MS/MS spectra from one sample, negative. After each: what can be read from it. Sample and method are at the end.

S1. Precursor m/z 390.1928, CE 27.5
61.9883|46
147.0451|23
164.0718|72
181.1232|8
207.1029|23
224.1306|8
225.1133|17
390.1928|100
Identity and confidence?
Ion formula probably C21H28NO6-.
Assigned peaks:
- m/z 147.0451 C9H7O2-
- m/z 164.0718 C9H10NO2-
- m/z 181.1232 C11H17O2-
- m/z 207.1029 C12H15O3-
- m/z 225.1133 C12H17O4-
- m/z 390.1928 precursor

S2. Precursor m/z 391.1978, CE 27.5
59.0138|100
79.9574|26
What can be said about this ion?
By mass alone: 59.0138 C2H3O2-. Ranked ion formulas (unconfirmed): C18H31O9- 0.68. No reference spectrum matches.

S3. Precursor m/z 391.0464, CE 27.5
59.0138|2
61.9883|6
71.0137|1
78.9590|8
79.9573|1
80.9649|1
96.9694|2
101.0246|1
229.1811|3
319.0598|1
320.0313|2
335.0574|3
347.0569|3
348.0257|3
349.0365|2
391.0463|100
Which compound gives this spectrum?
Losses from the precursor: C2H2O to 349.0365, CO2 to 347.0569. By mass alone: 101.0246 C4H5O3-, 71.0137 C3H3O2-, 59.0138 C2H3O2-. Formula: undetermined. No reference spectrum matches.

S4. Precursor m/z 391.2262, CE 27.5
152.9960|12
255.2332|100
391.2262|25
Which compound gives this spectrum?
Tentatively CPA(16:0/0:0), CCCCCCCCCCCCCCCC(=O)OCC1COP(=O)(O)O1 or a related isomer (C19H37O6P, [M-H]-).
Assigned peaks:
- m/z 152.9960 C3H6O5P-
- m/z 255.2332 C16H31O2-
- m/z 391.2262 precursor
Possible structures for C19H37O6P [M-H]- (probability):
- CPA(16:0/0:0), CCCCCCCCCCCCCCCC(=O)OCC1COP(=O)(O)O1, p=0.56
- not listed, p=0.44

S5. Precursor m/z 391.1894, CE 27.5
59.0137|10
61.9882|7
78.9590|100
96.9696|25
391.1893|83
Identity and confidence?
Ion formula probably C18H32O7P-.
Assigned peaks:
- m/z 59.0137 C2H3O2-
- m/z 78.9590 O3P-
- m/z 96.9696 H2O4P-
- m/z 391.1893 precursor

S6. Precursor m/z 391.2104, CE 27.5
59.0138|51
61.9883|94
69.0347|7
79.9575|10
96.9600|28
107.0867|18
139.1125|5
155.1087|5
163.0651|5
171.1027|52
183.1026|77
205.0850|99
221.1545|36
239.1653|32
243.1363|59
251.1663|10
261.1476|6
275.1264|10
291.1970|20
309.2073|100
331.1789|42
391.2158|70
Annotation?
By mass alone: 171.1027 C9H15O3-, 107.0867 C8H11-, 69.0347 C4H5O-, 59.0138 C2H3O2-. Formula: undetermined. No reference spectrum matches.

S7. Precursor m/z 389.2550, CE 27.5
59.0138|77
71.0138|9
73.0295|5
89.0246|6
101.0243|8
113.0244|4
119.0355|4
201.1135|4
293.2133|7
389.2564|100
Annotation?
Likely formula C20H38O7 ([M-H]-, ion C20H37O7-).
Assigned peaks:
- m/z 59.0138 C2H3O2-
- m/z 71.0138 C3H3O2-
- m/z 73.0295 C3H5O2-
- m/z 89.0246 C3H5O3-
- m/z 101.0243 C4H5O3-
- m/z 113.0244 C5H5O3-
- m/z 119.0355 C4H7O4-
- m/z 201.1135 C10H17O4-
- m/z 293.2133 C18H29O3- (C2H8O4 lost)
- m/z 389.2564 precursor

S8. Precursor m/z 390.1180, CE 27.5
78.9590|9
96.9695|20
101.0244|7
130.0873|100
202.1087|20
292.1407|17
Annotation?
Losses from the precursor: H3PO4 to 292.1407. By mass alone: 130.0873 C6H12NO2-, 101.0244 C4H5O3-. Formula: undetermined. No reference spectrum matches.

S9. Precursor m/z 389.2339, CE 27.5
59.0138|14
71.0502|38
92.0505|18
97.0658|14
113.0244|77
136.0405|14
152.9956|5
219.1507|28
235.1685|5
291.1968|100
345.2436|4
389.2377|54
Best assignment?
By mass alone: 113.0244 C5H5O3-, 97.0658 C6H9O-, 92.0505 C6H6N-, 71.0502 C4H7O-, 59.0138 C2H3O2-. Commonly read as 113.0244 (hexuronic acid or hexose fragment), though other structures fit. Formula: undetermined. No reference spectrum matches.

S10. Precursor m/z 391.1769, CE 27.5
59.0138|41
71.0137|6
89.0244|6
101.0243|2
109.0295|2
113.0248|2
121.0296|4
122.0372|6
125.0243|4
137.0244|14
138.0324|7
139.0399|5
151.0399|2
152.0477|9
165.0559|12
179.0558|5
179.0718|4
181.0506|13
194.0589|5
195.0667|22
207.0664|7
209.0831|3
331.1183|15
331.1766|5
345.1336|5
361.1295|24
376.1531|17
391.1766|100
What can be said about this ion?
Tentatively COc1cc(CC(CO)C(CO)Cc2cc(OC)c(O)c(OC)c2)ccc1O or a related isomer (C21H28O7, [M-H]-). Likely class: Dibenzylbutane lignans.
Assigned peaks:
- m/z 59.0138 C2H3O2-
- m/z 71.0137 C3H3O2-
- m/z 89.0244 C3H5O3-
- m/z 101.0243 C4H5O3-
- m/z 109.0295 C6H5O2-
- m/z 113.0248 C5H5O3-
- m/z 121.0296 C7H5O2-
- m/z 122.0372 C7H6O2-•
- m/z 125.0243 C6H5O3-
- m/z 137.0244 C7H5O3-
- m/z 138.0324 C7H6O3-•
- m/z 139.0399 C7H7O3-
- m/z 151.0399 C8H7O3-
- m/z 152.0477 C8H8O3-•
- m/z 165.0559 C9H9O3-
- m/z 179.0558 C6H11O6-
- m/z 179.0718 C10H11O3-
- m/z 181.0506 C9H9O4-
- m/z 194.0589 C10H10O4-•
- m/z 195.0667 C10H11O4-
- m/z 207.0664 C11H11O4-
- m/z 209.0831 C11H13O4-
- m/z 331.1183 C18H19O6- (C3H8O lost)
- m/z 345.1336 C19H21O6- (C2H6O lost)
- m/z 361.1295 C19H21O7- (C2H6 lost)
- m/z 376.1531 C20H24O7-•
- m/z 391.1766 precursor
Possible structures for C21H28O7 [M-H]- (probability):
- COc1cc(CC(CO)C(CO)Cc2cc(OC)c(O)c(OC)c2)ccc1O, p=0.15
- not listed, p=0.85

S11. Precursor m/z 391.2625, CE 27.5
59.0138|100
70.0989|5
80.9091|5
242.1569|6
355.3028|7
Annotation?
By mass alone: 59.0138 C2H3O2-. Ranked ion formulas (unconfirmed): C27H35O2- 0.08. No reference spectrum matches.

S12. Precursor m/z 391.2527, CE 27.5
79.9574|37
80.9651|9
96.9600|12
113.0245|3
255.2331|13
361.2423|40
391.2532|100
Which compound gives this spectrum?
Likely formula C20H40O5S ([M-H]-, ion C20H39O5S-).
Assigned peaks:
- m/z 80.9651 HO3S-
- m/z 96.9600 HO4S-
- m/z 113.0245 C5H5O3-
- m/z 255.2331 C16H31O2-
- m/z 361.2423 C19H37O4S- (CH2O lost)
- m/z 391.2532 precursor
Possible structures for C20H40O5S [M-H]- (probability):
- 1-hydroxy-18-methyl-3-oxononadecane-2-sulfonic acid, CC(C)CCCCCCCCCCCCCCC(=O)C(CO)S(=O)(=O)O, p=0.17
- 1-hydroxy-3-oxoicosane-2-sulfonic acid, CCCCCCCCCCCCCCCCCC(=O)C(CO)S(=O)(=O)O, p=0.11
- not listed, p=0.72

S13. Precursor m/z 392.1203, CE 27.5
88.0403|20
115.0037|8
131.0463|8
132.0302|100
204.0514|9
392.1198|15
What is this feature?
By mass alone: 115.0037 C4H3O4-, 88.0403 C3H6NO2-. Formula: undetermined. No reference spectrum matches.

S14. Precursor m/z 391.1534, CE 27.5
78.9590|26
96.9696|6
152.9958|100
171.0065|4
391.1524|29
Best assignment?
Ranked ion formulas (unconfirmed): C17H28O8P- 0.73. The first would be C17H29O8P as [M-H]-. Under C17H28O8P-: fragments: 171.0065 C3H8O6P-, 152.9958 C3H6O5P-, 96.9696 H2O4P-, 78.9590 O3P-. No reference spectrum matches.

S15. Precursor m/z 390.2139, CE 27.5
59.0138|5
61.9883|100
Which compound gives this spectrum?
Ranked ion formulas (unconfirmed): C18H32NO8- 0.71. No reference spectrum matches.

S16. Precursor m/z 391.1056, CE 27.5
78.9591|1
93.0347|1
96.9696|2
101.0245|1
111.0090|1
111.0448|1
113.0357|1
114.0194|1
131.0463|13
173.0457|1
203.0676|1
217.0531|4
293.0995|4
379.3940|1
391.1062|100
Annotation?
By mass alone: 113.0357 C4H5N2O2-, 101.0245 C4H5O3-, 93.0347 C6H5O-. Formula: undetermined. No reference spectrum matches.

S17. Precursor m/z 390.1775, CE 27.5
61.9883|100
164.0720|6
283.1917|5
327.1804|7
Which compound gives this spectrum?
Ranked ion formulas (unconfirmed): C17H28NO9- 0.82. Under C17H28NO9-: fragment formulas: 283.1917 C16H27O4-, 164.0720 C9H10NO2-. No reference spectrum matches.

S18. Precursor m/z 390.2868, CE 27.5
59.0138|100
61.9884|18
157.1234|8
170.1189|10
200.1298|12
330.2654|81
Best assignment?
Ion formula probably C20H40NO6-.
Assigned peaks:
- m/z 59.0138 C2H3O2-
- m/z 157.1234 C9H17O2-
- m/z 170.1189 C9H16NO2-
- m/z 200.1298 C10H18NO3-
- m/z 330.2654 C18H36NO4- (C2H4O2 lost)

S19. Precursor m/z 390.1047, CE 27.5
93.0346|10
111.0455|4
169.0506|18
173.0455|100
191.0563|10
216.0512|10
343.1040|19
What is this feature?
Ranked ion formulas (unconfirmed): C15H20NO11- 0.87; C16H24NO6S2- 0.10. Under C15H20NO11-: fragments: 216.0512 C8H10NO6-, 191.0563 C7H11O6-, 173.0455 C7H9O5-, 169.0506 C8H9O4-, 111.0455 C6H7O2-, 93.0346 C6H5O-. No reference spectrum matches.

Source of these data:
Species named by the depositors: Coptis chinensis
Instrument: Q Exactive
Data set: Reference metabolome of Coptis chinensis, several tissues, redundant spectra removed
